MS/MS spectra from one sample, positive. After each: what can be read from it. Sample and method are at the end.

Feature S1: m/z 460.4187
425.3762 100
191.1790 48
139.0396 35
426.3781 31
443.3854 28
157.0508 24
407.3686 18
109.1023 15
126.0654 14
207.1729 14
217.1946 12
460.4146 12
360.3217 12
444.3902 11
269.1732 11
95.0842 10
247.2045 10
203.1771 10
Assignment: Best ion formula, uncertain: C30H54NO2+. This scan alone may not settle the call. Retention 771 s.
Peak assignments: 460.4146: C30H54NO2+ (precursor); 443.3854: C30H51O2+ loss of NH3; 425.3762: C30H49O+ loss of H2O + NH3; 407.3686: C30H47+ loss of 2 H2O + NH3; 360.3217: C24H42NO+; 247.2045: C17H27O+; 217.1946: C16H25+; 207.1729: C14H23O+; 203.1771: C15H23+; 191.1790: C14H23+; 109.1023: C8H13+; 95.0842: C7H11+

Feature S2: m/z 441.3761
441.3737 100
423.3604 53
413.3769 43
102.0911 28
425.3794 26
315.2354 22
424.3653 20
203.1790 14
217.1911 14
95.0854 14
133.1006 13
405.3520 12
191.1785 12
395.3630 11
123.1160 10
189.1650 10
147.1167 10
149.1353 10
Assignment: Best ion formula, uncertain: C30H49O2+. Retention 774 s.
Peak assignments: 441.3737: C30H49O2+ (precursor); 423.3604: C30H47O+ loss of H2O; 413.3769: C29H49O+ loss of CO; 405.3520: C30H45+ loss of 2 H2O; 395.3630: C29H47+ loss of CH2O2; 203.1790: C15H23+; 191.1785: C14H23+; 189.1650: C14H21+; 147.1167: C11H15+; 133.1006: C10H13+; 123.1160: C9H15+; 95.0854: C7H11+

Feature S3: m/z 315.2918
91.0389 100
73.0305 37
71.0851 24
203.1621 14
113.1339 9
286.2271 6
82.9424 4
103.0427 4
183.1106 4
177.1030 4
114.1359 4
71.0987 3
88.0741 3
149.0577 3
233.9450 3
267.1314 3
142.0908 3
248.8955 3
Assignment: Best ion formula, uncertain: C19H39O3+. Retention 779 s.
Peak assignments: 203.1621: C11H23O3+; 113.1339: C8H17+; 91.0389: C3H7O3+; 71.0851: C5H11+

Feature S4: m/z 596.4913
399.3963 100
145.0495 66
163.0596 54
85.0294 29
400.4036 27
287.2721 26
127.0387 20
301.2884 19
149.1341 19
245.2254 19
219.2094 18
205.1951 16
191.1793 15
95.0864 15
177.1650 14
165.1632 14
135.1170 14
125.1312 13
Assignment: Tentatively CCC(CCC(C)C1CCC2C3CCC4CC(OC5OC(CO)C(O)C(O)C5O)CCC4(C)C3CCC12C)C(C)C or a related isomer (C35H62O6, [M+NH4]+). Retention 782 s.
Peak assignments: 399.3963: C29H51+; 301.2884: C22H37+; 287.2721: C21H35+; 245.2254: C18H29+; 219.2094: C16H27+; 205.1951: C15H25+; 191.1793: C14H23+; 177.1650: C13H21+; 165.1632: C12H21+; 163.0596: C6H11O5+; 145.0495: C6H9O4+; 135.1170: C10H15+; 127.0387: C6H7O3+; 125.1312: C9H17+; 95.0864: C7H11+; 85.0294: C4H5O2+
Candidates for C35H62O6 [M+NH4]+, with the chance of each: CCC(CCC(C)C1CCC2C3CCC4CC(OC5OC(CO)C(O)C(O)C5O)CCC4(C)C3CCC12C)C(C)C, p=0.20; something else, p=0.80

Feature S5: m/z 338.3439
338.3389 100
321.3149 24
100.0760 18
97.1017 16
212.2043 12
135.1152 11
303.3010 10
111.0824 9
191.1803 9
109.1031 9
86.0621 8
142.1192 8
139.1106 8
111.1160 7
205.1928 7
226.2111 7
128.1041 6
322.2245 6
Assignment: Likely the lipid FA 22:1 amide (C22H43NO, [M+H]+). Retention 782 s.

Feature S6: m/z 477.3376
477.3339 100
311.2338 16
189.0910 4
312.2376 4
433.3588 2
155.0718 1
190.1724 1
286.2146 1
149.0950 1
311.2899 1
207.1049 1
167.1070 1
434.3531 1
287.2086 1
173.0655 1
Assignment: C30H46NaO3+; most likely C30H46O3 as [M+Na]+. No structure assigned. This ion alone may not settle the call. Retention 788 s.
Peak assignments: 477.3339: C30H46NaO3+ (precursor); 189.0910: C12H13O2+; 155.0718: C8H11O3+

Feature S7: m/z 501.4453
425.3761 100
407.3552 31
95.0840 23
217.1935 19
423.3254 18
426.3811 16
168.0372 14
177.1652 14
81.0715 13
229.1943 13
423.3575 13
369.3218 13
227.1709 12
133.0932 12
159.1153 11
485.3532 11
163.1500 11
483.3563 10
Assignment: By mass alone: 81.0715 C6H9+. No confident formula. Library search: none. Retention 788 s.

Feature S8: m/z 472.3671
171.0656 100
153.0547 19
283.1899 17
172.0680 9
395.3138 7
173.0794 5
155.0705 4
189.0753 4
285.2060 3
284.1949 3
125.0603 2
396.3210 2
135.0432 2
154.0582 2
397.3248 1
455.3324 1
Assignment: Best ion formula, uncertain: C26H50NO6+. Retention 789 s.
Peak assignments: 395.3138: C24H43O4+ loss of C2H7NO2; 283.1899: C16H27O4+; 173.0794: C8H13O4+; 171.0656: C8H11O4+; 155.0705: C8H11O3+; 153.0547: C8H9O3+

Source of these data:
Source given for the study: eudicotyledons
Mass spectrometer: Maxis II q-TOF
Preparation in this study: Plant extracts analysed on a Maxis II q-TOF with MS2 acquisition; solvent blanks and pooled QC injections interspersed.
Material: stem
Data set: Various plant parts
